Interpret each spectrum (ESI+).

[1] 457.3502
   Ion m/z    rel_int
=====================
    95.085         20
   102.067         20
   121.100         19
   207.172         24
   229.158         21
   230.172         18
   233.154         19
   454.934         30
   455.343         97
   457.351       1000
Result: Small ions: 121.100 C9H13+, 95.085 C7H11+. Formula: undetermined. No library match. Eluted at 402 s.

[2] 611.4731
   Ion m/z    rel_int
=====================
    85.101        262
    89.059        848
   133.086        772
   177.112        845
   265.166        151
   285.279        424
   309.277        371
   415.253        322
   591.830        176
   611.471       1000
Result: Tentatively CCCCCCCCCCCCCCOCCOCCOCCOCCOCCOCCOCCOCCOCCO or a related isomer (C32H66O10, [M+H]+). Likely class: Organooxygen compounds. (p = 0.67). Eluted at 425 s.
Structure candidates for C32H66O10 [M+H]+, most likely first: 0.67 CCCCCCCCCCCCCCOCCOCCOCCOCCOCCOCCOCCOCCOCCO; 0.33 none of these
Annotated peaks: 85.101: C6H13+; 89.059: C4H9O2+; 133.086: C6H13O3+; 177.112: C8H17O4+; 285.279: C18H37O2+; 309.277: C20H37O2+; 415.253: C18H39O10+; 611.471: C32H67O10+ precursor

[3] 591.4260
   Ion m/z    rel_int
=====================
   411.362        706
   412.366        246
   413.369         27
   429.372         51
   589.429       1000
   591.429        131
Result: C35H59O7+; most likely C35H58O7 as [M+H]+. No structure assigned. Eluted at 424 s.

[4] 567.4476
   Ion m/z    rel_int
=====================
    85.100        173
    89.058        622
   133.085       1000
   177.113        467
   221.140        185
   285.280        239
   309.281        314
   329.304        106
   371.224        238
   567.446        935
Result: Tentative composition C30H63O9+. This scan alone may not settle the call. Eluted at 426 s.

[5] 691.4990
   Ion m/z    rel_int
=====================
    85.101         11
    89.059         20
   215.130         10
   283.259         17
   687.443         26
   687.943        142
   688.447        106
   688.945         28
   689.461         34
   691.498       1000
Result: Small ions: 89.059 C4H9O2+, 85.101 C6H13+. Formula: undetermined. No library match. Eluted at 409 s.

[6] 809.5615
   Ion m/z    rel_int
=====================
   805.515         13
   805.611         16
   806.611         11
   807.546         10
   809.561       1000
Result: Tentative composition C40H82NaO14+. This ion alone may not settle the call. Eluted at 411 s.

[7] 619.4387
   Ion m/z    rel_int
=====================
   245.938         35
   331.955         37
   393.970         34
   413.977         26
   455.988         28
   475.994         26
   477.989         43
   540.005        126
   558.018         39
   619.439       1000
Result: The ion is C31H64NaO10+. This ion alone may not settle the call. Eluted at 400 s.

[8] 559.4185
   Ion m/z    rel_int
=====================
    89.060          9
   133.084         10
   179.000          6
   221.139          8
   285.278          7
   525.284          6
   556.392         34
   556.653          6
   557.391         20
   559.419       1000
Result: Tentative composition C29H60NaO8+. This scan alone may not settle the call. Eluted at 434 s.

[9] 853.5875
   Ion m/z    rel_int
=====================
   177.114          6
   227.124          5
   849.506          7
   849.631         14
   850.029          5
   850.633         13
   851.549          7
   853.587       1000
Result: Tentative composition C42H86NaO15+. This ion alone may not settle the call. Eluted at 411 s.

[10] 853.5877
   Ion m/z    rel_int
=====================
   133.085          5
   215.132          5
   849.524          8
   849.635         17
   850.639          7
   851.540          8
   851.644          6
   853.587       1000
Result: Tentative composition C42H86NaO15+. This ion alone may not settle the call. Eluted at 409 s.

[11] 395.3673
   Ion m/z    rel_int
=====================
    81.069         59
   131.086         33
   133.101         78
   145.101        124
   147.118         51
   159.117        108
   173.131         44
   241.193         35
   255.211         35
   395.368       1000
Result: Tentative composition C29H47+. Likely class: Steroids and steroid derivatives. (p = 0.88). Eluted at 419 s.
Structure candidates, most likely first: 0.19 Ikshusterol, CCC(CCC(C)C1CCC2C3C(O)C=C4CC(O)CCC4(C)C3CCC12C)C(C)C as [M+H-2H2O]+; 0.04 Stigmast-4-ene-3,6-diol, CCC(CCC(C)C1CCC2C3CC(O)C4=CC(O)CCC4(C)C3CCC12C)C(C)C as [M+H-2H2O]+; 0.04 CCC(CCC(C)C1CCC2C3C=CC4=CC=CCC4(C)C3CCC12C)C(C)C as [M+H]+; 0.73 none of these
Annotated peaks: 81.069: C6H9+; 131.086: C10H11+; 133.101: C10H13+; 145.101: C11H13+; 159.117: C12H15+; 173.131: C13H17+; 241.193: C18H25+; 395.368: C29H47+ precursor

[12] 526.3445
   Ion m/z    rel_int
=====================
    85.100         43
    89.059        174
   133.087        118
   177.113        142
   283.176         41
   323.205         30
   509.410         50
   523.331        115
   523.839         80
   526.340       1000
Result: Small ions: 89.059 C4H9O2+. Often a marker: 89.059 (polyethylene glycol unit); isomers are possible. Formula: undetermined. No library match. Eluted at 405 s.

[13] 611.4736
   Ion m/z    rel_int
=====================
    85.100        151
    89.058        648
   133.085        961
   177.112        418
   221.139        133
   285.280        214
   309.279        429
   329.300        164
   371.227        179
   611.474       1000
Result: Formula: undetermined. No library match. Eluted at 424 s.

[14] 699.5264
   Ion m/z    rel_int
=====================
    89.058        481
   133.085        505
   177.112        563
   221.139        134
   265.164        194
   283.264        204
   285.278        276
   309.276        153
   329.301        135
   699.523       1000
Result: C36H75O12+; most likely C36H74O12 as [M+H]+. No structure assigned. This scan alone may not settle the call. (p = 0.70). Eluted at 422 s.
Structure candidates for C36H74O12 [M+H]+, most likely first: 0.10 CCCCCCCCCCCCCCOCCOCCOCCOCCOCCOCCOCCOCCOCCOCCOCCO; 0.03 CCCCCCCCCCCCOCCCCOCCOCCOCCOCCOCCOCCOCCOCCOCCOCCO; 0.87 none of these
Annotated peaks: 89.058: C4H9O2+; 133.085: C6H13O3+; 177.112: C8H17O4+; 265.164: C12H25O6+; 285.278: C18H37O2+; 699.523: C36H75O12+ precursor

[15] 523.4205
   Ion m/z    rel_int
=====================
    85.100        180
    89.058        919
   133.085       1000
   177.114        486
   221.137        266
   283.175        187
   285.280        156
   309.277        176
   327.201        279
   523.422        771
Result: Small ions: 133.085 C6H13O3+, 85.100 C6H13+. Often a marker: 133.085 (polyethylene glycol unit); isomers are possible. Formula: undetermined. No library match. Eluted at 427 s.

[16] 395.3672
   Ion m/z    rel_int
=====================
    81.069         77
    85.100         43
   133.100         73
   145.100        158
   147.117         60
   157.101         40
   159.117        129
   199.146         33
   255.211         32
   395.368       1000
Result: Tentative composition C29H47+. Likely class: Steroids and steroid derivatives. (p = 0.88). Eluted at 413 s.
Structure candidates, most likely first: 0.19 Ikshusterol, CCC(CCC(C)C1CCC2C3C(O)C=C4CC(O)CCC4(C)C3CCC12C)C(C)C as [M+H-2H2O]+; 0.04 Stigmast-4-ene-3,6-diol, CCC(CCC(C)C1CCC2C3CC(O)C4=CC(O)CCC4(C)C3CCC12C)C(C)C as [M+H-2H2O]+; 0.04 CCC(CCC(C)C1CCC2C3C=CC4=CC=CCC4(C)C3CCC12C)C(C)C as [M+H]+; 0.73 none of these
Annotated peaks: 81.069: C6H9+; 85.100: C6H13+; 145.100: C11H13+; 147.117: C11H15+; 157.101: C12H13+; 159.117: C12H15+; 255.211: C19H27+; 395.368: C29H47+ precursor

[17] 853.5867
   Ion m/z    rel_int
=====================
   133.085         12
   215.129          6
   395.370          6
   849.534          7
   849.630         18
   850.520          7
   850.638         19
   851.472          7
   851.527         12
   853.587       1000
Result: Tentative composition C42H86NaO15+. This ion alone may not settle the call. Eluted at 412 s.

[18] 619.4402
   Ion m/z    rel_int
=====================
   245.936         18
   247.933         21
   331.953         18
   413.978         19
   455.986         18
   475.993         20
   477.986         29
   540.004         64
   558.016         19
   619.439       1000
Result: The ion is C31H64NaO10+. This ion alone may not settle the call. Eluted at 399 s.

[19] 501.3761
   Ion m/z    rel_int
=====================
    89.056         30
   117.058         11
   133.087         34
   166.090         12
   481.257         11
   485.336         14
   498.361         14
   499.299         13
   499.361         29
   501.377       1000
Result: Tentative composition C26H54NaO7+. This scan alone may not settle the call. Eluted at 402 s.

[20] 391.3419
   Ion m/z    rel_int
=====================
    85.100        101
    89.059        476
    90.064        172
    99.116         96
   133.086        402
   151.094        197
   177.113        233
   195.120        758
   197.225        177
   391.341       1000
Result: Tentative composition C22H47O5+. This scan alone may not settle the call. Eluted at 431 s.

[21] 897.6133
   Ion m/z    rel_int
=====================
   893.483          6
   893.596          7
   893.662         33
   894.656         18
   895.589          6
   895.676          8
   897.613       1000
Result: Tentative composition C44H90NaO16+. This ion alone may not settle the call. Eluted at 409 s.

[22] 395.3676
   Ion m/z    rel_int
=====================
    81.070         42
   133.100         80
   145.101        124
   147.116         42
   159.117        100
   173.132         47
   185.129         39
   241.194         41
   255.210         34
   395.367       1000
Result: Tentative composition C29H47+. Likely class: Steroids and steroid derivatives. (p = 0.88). Eluted at 419 s.
Structure candidates, most likely first: 0.19 Ikshusterol, CCC(CCC(C)C1CCC2C3C(O)C=C4CC(O)CCC4(C)C3CCC12C)C(C)C as [M+H-2H2O]+; 0.04 Stigmast-4-ene-3,6-diol, CCC(CCC(C)C1CCC2C3CC(O)C4=CC(O)CCC4(C)C3CCC12C)C(C)C as [M+H-2H2O]+; 0.04 CCC(CCC(C)C1CCC2C3C=CC4=CC=CCC4(C)C3CCC12C)C(C)C as [M+H]+; 0.73 none of these
Annotated peaks: 81.070: C6H9+; 133.100: C10H13+; 145.101: C11H13+; 147.116: C11H15+; 159.117: C12H15+; 173.132: C13H17+; 241.194: C18H25+; 255.210: C19H27+; 395.367: C29H47+ precursor

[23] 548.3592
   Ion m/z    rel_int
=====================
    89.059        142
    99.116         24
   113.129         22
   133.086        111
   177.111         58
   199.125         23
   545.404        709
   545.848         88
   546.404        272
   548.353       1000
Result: Small ions: 133.086 C6H13O3+, 89.059 C4H9O2+. Often a marker: 133.086 (polyethylene glycol unit), 89.059 (polyethylene glycol unit); isomers are possible. Formula: undetermined. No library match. Eluted at 404 s.

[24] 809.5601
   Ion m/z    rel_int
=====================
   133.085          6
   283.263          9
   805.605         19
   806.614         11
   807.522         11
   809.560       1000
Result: Tentative composition C40H82NaO14+. This ion alone may not settle the call. Eluted at 420 s.

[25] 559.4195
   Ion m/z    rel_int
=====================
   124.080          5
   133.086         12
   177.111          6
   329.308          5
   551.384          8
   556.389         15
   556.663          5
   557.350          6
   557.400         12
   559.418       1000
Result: Tentative composition C29H60NaO8+. This scan alone may not settle the call. Eluted at 434 s.

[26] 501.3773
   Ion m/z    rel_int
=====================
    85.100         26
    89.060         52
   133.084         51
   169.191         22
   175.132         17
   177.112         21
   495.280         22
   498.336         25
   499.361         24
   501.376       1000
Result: Tentative composition C26H54NaO7+. This scan alone may not settle the call. Eluted at 400 s.

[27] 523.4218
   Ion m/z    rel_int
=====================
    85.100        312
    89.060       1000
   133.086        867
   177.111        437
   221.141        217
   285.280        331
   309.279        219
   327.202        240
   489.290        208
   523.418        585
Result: Tentative composition C28H59O8+. This scan alone may not settle the call. (p = 0.88). Eluted at 428 s.
Structure candidates for C28H58O8 [M+H]+, most likely first: 0.31 CCCCCCCCCCCCCCOCCOCCOCCOCCOCCOCCOCCO; 0.03 CC(C)(C)OCCCCCCCCCCCCOCCOCCOCCOCCOCCOCCO; 0.66 none of these

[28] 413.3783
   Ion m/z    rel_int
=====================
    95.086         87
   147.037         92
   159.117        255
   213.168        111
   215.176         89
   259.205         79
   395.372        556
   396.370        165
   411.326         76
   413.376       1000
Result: The ion is C29H49O+. Eluted at 402 s.

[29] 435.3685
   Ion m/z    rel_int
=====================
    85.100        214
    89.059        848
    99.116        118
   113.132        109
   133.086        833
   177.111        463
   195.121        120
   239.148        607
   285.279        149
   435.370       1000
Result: Small ions: 113.132 C8H17+, 99.116 C7H15+, 89.059 C4H9O2+. Often a marker: 89.059 (polyethylene glycol unit); isomers are possible. Formula: undetermined. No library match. Eluted at 429 s.

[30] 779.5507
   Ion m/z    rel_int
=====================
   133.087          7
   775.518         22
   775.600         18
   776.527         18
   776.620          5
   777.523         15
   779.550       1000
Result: Tentative composition C39H80NaO13+. This ion alone may not settle the call. Eluted at 424 s.

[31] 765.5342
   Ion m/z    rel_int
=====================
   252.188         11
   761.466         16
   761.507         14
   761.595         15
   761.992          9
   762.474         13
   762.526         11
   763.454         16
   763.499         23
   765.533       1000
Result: Tentative composition C38H78NaO13+. This ion alone may not settle the call. Eluted at 406 s.

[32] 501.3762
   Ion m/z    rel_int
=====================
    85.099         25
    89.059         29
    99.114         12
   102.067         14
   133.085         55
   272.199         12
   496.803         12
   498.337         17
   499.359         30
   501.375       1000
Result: Tentative composition C26H54NaO7+. This scan alone may not settle the call. Eluted at 401 s.

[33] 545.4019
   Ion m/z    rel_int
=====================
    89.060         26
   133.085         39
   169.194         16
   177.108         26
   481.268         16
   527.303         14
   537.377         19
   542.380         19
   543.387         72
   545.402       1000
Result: Tentative composition C30H57O8+. This scan alone may not settle the call. Eluted at 399 s.

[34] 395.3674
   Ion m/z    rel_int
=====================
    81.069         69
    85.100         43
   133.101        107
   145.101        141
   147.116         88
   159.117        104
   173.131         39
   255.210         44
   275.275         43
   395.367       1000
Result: Tentative composition C29H47+. Likely class: Steroids and steroid derivatives. (p = 0.88). Eluted at 418 s.
Structure candidates, most likely first: 0.19 Ikshusterol, CCC(CCC(C)C1CCC2C3C(O)C=C4CC(O)CCC4(C)C3CCC12C)C(C)C as [M+H-2H2O]+; 0.04 Stigmast-4-ene-3,6-diol, CCC(CCC(C)C1CCC2C3CC(O)C4=CC(O)CCC4(C)C3CCC12C)C(C)C as [M+H-2H2O]+; 0.04 CCC(CCC(C)C1CCC2C3C=CC4=CC=CCC4(C)C3CCC12C)C(C)C as [M+H]+; 0.73 none of these
Annotated peaks: 81.069: C6H9+; 85.100: C6H13+; 133.101: C10H13+; 145.101: C11H13+; 147.116: C11H15+; 159.117: C12H15+; 173.131: C13H17+; 255.210: C19H27+; 395.367: C29H47+ precursor
